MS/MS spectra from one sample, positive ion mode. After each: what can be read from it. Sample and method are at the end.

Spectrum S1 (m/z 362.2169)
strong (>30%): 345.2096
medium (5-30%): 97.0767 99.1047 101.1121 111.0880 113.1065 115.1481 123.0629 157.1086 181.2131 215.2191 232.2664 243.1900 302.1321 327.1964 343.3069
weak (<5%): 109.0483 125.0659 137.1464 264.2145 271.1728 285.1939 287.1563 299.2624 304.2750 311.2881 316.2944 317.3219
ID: The ion is C17H32NO7+. This scan alone may not settle the call. Eluted at 9.0 min.

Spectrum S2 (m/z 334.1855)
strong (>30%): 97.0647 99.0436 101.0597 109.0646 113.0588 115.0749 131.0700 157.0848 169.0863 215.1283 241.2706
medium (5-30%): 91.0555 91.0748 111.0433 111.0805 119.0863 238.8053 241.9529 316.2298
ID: Ion formula probably C15H28NO7+. The call may need more than this one scan. Eluted at 9.0 min.

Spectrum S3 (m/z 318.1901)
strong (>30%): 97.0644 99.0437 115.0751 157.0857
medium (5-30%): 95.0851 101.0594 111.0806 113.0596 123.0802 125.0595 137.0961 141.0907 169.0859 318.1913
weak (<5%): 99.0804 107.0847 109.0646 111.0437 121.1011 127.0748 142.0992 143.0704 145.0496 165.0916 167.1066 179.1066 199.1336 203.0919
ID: Peaks explained: 157.0857 C8H13O3+, 115.0751 C6H11O2+, 113.0596 C6H9O2+, 101.0594 C5H9O2+, 99.0437 C5H7O2+, 97.0644 C6H9O+. Likely formula C15H24O6 ([M+NH4]+, ion C15H28NO6+). Eluted at 9.0 min.
Candidates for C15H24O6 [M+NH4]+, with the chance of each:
- CC=COC1C(C2COC(C)(C)O2)OC2OC(C)(C)OC21: 0.11
- none of these: 0.89

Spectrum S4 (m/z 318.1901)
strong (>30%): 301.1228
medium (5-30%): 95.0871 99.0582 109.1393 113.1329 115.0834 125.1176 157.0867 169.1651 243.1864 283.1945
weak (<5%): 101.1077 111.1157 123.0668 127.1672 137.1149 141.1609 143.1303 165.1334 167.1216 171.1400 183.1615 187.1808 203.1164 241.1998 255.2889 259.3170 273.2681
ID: The ion is C15H28NO6+. This scan alone may not settle the call. Much of the strong signal is not assigned to this ion. Eluted at 9.0 min.

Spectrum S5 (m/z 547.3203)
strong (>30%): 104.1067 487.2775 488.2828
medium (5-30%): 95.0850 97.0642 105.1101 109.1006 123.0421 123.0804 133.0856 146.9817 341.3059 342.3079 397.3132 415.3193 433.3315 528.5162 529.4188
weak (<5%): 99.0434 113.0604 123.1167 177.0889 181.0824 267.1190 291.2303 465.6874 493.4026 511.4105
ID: By mass alone: 133.0856 C6H13O3+, 123.0804 C8H11O+, 109.1006 C8H13+, 104.1067 C5H14NO+, 95.0850 C7H11+. Possible markers: 104.1067 (choline). Eluted at 9.0 min.

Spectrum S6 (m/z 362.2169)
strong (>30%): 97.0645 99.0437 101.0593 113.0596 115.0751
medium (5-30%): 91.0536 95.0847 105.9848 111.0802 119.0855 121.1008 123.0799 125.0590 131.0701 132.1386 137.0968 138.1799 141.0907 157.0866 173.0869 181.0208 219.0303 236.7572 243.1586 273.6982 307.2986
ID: Peaks explained: 99.0437 C5H7O2+, 97.0645 C6H9O+. Likely formula C17H28O7 ([M+NH4]+, ion C17H32NO7+). Eluted at 9.1 min.

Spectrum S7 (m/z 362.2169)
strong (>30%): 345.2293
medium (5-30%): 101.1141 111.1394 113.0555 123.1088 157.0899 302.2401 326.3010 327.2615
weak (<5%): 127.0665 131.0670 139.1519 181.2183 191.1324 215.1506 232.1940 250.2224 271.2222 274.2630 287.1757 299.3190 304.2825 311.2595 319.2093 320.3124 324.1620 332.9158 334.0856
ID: The ion is C17H32NO7+. This scan alone may not settle the call. Eluted at 9.1 min.

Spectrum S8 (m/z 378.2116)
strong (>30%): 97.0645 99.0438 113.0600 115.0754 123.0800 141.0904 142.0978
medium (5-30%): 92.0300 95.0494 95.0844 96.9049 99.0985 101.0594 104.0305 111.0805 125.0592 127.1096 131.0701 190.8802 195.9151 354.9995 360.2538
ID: Ion formula probably C17H32NO8+. The call may need more than this one scan. Eluted at 9.3 min.

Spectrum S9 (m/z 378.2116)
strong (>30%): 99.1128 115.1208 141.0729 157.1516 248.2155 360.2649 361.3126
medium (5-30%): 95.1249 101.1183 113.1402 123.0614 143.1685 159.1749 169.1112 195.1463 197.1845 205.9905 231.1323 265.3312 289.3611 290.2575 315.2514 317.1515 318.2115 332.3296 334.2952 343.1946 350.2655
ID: By mass alone: 159.1749 C10H23O+. Eluted at 9.3 min.

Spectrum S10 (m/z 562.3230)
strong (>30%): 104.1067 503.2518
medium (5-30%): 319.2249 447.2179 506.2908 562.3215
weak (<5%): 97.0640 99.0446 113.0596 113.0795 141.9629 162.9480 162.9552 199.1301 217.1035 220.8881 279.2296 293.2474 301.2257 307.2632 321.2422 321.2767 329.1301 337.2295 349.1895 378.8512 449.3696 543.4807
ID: Losses from the precursor: C3H9N to 503.2518. Fragments: 503.2518 C23H45KO7P+, 104.1067 C5H14NO+. Tentatively the lipid LPC 18:0 (C26H54NO7P, [M+K]+). Eluted at 9.3 min.

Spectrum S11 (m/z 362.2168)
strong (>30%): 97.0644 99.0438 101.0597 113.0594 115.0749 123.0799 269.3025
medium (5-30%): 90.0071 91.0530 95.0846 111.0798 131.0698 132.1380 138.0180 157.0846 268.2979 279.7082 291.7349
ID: Fragments: 123.0799 C8H11O+, 115.0749 C6H11O2+, 113.0594 C6H9O2+, 101.0597 C5H9O2+, 99.0438 C5H7O2+, 97.0644 C6H9O+. Likely formula C17H28O7 ([M+NH4]+, ion C17H32NO7+). Eluted at 9.4 min.

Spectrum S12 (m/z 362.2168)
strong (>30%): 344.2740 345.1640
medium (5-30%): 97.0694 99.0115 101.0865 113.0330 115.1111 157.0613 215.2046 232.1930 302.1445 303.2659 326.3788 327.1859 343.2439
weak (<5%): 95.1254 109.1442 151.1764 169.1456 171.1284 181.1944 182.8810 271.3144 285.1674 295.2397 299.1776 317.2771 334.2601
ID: The ion is C17H32NO7+. This scan alone may not settle the call. Eluted at 9.4 min.

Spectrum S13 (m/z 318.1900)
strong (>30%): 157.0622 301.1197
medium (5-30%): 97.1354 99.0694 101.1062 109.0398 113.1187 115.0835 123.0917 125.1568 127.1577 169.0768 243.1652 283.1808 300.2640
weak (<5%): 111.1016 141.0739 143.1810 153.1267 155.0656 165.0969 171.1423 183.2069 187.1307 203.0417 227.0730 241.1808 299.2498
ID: The ion is C15H28NO6+. This scan alone may not settle the call. Much of the strong signal is not assigned to this ion. Eluted at 9.4 min.

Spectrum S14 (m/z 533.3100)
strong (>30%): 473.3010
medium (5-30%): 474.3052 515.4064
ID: Ion formula probably C30H45O8+. This scan alone may not settle the call. Eluted at 9.4 min.

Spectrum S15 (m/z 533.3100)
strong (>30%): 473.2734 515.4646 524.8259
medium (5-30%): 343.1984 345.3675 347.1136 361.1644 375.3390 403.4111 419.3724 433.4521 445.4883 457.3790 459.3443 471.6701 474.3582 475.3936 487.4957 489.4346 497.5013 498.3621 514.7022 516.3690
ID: Ion formula probably C30H45O8+. This scan alone may not settle the call. Eluted at 9.4 min.

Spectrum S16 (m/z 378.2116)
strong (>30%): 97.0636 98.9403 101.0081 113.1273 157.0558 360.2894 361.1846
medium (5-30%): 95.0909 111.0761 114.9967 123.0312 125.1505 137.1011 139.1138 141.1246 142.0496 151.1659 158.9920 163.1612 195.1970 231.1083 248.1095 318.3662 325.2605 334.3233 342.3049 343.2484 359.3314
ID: Losses from the precursor: NH3 to 361.1846. By mass alone: 142.0496 C6H8NO3+. Eluted at 9.5 min.

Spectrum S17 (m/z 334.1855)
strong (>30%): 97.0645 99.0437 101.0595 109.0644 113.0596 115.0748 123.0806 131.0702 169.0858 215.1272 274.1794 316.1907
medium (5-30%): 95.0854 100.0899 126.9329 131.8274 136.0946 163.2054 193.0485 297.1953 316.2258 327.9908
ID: Ion formula probably C15H28NO7+. The call may need more than this one scan. Eluted at 9.5 min.

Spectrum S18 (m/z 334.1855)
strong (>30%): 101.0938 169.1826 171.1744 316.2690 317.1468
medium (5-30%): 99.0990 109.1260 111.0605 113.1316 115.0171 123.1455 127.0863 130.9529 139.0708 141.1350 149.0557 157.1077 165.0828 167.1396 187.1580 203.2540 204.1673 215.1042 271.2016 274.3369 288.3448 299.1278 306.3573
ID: By mass alone: 171.1744 C11H23O+, 157.1077 C6H13N4O+, 127.0863 C6H11N2O+, 113.1316 C8H17+. Eluted at 9.5 min.

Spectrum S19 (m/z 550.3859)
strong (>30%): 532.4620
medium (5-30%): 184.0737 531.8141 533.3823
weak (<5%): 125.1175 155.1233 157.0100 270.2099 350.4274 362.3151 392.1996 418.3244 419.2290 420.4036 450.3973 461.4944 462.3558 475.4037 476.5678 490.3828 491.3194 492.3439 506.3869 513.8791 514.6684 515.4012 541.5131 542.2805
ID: Ion formula probably C28H57NO7P+. Much of the strong signal is not assigned to this ion. Eluted at 9.5 min.

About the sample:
Organism or sample type: Homo sapiens
Mass spectrometer: LTQ Velos ETD
This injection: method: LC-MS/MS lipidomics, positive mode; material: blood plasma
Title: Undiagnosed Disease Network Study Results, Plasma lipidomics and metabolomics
